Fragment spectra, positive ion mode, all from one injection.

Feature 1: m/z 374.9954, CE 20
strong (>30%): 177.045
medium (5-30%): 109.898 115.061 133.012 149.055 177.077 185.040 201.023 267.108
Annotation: Ranked ion formulas (unconfirmed): C12H11N2O8S2+ (score 0.27, explains 83%). tR 0.2 min.

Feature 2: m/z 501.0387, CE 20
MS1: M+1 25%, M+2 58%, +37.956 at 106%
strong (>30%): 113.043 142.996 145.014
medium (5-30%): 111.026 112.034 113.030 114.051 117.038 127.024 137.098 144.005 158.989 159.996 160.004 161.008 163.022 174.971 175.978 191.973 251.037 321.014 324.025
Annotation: Ranked ion formulas (unconfirmed): C17H17N4O10S2+ (score 0.19, explains 100%). By mass alone: 142.996 C5H3O5+, 137.098 C9H13O+. tR 0.3 min.

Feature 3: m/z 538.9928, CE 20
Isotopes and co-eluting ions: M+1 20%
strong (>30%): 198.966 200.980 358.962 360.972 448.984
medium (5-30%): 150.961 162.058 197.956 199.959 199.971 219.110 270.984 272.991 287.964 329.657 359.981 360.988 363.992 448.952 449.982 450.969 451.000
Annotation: Reads as inorganic or metal-containing ion. This scan alone may not settle the call. tR 0.3 min.

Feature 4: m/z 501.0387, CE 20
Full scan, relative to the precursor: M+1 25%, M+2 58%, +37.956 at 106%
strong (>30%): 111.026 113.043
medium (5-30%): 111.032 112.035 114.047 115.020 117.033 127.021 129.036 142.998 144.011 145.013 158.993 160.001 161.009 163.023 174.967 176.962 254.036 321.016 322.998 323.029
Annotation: Ranked ion formulas (unconfirmed): C17H17N4O10S2+ (score 0.23, explains 100%). By mass alone: 142.998 C5H3O5+. tR 0.3 min.

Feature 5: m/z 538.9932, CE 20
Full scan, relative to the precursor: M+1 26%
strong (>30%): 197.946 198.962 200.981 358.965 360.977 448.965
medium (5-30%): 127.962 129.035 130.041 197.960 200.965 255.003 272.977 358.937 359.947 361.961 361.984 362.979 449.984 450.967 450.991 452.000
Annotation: Reads as inorganic or metal-containing ion. This scan alone may not settle the call. tR 0.3 min.

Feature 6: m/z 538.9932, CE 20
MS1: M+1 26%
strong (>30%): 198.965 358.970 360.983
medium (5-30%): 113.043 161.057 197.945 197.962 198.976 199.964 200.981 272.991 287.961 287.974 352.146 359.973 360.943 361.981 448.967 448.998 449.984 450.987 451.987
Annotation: Reads as inorganic or metal-containing ion. This scan alone may not settle the call. tR 0.3 min.

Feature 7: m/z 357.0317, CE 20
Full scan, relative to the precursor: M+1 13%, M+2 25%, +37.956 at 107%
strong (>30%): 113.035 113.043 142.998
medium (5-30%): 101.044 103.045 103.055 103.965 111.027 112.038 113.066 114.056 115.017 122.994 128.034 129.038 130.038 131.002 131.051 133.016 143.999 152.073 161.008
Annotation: Ranked ion formulas (unconfirmed): C12H13N4O5S2+ (score 0.24, explains 94%). By mass alone: 114.056 C5H8NO2+. tR 0.3 min.

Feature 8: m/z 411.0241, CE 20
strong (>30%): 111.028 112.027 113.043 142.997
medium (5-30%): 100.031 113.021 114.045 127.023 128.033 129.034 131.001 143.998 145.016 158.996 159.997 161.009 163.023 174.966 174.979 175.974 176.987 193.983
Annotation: Ranked ion formulas (unconfirmed): C14H11N4O9S+ (score 0.16, explains 96%). By mass alone: 142.997 C5H3O5+. tR 0.3 min.

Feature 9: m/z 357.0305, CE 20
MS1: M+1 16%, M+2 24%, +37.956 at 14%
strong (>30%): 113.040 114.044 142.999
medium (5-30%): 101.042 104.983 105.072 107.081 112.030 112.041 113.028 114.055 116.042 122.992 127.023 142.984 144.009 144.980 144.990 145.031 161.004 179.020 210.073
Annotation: Ranked ion formulas (unconfirmed): C12H13N4O5S2+ (score 0.10, explains 96%). By mass alone: 112.041 C5H6NO2+. tR 0.3 min.

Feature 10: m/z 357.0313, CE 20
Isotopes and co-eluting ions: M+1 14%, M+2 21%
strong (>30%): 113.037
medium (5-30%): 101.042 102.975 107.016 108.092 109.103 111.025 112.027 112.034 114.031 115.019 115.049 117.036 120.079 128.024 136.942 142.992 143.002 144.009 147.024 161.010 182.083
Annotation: Ranked ion formulas (unconfirmed): C12H13N4O5S2+ (score 0.19, explains 91%). By mass alone: 109.103 C8H13+. tR 0.4 min.

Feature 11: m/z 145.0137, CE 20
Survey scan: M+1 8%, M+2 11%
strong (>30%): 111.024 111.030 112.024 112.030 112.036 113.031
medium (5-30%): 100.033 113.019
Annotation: Tentative composition C6H9S2+. This scan alone may not settle the call. Some main peaks are unassigned, so the spectrum may be mixed. tR 0.4 min.

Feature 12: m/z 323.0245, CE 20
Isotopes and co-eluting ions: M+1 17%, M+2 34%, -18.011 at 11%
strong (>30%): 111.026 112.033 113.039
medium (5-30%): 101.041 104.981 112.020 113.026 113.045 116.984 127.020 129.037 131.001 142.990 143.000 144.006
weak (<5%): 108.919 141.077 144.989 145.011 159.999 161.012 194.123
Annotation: No annotation. tR 0.4 min.

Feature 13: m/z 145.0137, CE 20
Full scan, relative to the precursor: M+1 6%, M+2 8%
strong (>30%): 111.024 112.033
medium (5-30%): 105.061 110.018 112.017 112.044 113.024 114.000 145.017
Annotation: Tentative composition C6H9S2+. This scan alone may not settle the call. Some main peaks are unassigned, so the spectrum may be mixed. tR 0.4 min.

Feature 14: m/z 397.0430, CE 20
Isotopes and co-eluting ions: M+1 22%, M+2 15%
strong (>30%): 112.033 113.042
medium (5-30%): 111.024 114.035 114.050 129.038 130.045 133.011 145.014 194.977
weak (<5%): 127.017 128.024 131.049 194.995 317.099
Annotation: Ranked ion formulas (unconfirmed): C14H13N4O8S+ (score 0.11, explains 97%); C18H13N4O3S2+ (score 0.11, explains 97%). tR 0.4 min.

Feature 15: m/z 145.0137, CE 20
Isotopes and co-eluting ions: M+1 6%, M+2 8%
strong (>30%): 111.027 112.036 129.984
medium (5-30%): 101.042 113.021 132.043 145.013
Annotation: Tentative composition C6H9S2+. This scan alone may not settle the call. tR 0.4 min.

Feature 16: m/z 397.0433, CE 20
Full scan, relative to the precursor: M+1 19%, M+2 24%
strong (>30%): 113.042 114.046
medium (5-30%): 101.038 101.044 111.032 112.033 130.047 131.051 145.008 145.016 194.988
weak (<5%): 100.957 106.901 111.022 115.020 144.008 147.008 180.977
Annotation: Ranked ion formulas (unconfirmed): C14H13N4O8S+ (score 0.23, explains 94%). tR 0.4 min.

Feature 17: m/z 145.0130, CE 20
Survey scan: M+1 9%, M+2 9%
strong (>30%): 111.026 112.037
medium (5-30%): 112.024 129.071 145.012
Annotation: Tentative composition C6H9S2+. This scan alone may not settle the call. tR 0.4 min.
Ranked candidates for C6H8S2 [M+H]+: 3-ethenyl-3,6-dihydrodithiine, C=CC1C=CCSS1 (0.09); 3-ethenyl-3,4-dihydrodithiine, C=CC1CC=CSS1 (0.03); not listed (0.88)

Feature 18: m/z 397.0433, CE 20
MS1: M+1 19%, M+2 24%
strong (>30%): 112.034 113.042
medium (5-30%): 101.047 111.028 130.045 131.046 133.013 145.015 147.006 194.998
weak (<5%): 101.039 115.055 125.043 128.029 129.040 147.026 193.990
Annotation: Ranked ion formulas (unconfirmed): C14H13N4O8S+ (score 0.28, explains 100%). tR 0.4 min.

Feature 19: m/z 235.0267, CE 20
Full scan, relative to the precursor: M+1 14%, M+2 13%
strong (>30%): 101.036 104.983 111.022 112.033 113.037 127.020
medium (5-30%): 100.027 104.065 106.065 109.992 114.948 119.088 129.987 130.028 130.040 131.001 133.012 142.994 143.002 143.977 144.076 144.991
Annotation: Ranked ion formulas (unconfirmed): C11H8ClN2O2+ (score 0.26, explains 76%). tR 0.4 min.

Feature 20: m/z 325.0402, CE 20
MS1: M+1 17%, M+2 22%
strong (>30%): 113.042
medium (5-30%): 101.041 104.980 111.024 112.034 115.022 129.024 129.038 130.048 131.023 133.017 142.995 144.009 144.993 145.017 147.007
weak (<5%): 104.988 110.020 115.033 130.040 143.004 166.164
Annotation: Ranked ion formulas (unconfirmed): C13H14N2O4PS+ (score 0.24, explains 97%). tR 0.5 min.

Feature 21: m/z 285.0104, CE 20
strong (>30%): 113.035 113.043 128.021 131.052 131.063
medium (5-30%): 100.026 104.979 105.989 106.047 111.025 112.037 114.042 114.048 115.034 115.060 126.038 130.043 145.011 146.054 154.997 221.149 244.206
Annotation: Ranked ion formulas (unconfirmed): C9H9N4O3S2+ (score 0.31, explains 81%). tR 0.5 min.

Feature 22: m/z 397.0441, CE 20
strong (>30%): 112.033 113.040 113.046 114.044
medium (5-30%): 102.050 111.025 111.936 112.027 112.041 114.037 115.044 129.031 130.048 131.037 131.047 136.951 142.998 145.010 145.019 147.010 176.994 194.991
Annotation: Ranked ion formulas (unconfirmed): C14H13N4O8S+ (score 0.26, explains 94%). By mass alone: 142.998 C5H3O5+, 112.041 C5H6NO2+. tR 0.5 min.

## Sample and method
Listed for the study as a whole: Oryza sativa, blank sample, Lactuca sativa var. capitata, Allium cepa
MS platform: Waters Xevo G2 Q-Tof
This injection: growth med: soil (promix and vermiculite); tissue: leaf, stem; cultivar: Fresh red; organism: Allium cepa
Project: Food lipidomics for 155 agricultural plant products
